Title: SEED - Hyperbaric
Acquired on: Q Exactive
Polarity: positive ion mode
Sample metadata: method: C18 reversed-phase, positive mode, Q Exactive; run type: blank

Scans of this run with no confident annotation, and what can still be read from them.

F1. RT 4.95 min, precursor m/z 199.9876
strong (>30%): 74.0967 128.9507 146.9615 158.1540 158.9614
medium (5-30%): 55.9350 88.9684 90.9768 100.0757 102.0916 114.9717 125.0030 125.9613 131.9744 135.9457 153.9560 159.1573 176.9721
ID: Reads as inorganic or metal-containing ion. Estimated probability 0.80.

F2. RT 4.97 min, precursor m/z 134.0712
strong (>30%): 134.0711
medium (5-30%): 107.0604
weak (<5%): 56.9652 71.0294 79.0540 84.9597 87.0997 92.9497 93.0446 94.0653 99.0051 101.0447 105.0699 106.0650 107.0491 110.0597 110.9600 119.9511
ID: Tentative composition C7H8N3+.

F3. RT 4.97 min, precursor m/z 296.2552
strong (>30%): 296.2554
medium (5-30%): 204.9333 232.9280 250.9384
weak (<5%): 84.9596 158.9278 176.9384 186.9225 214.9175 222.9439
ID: Reads as inorganic or metal-containing ion. Estimated probability 0.80.
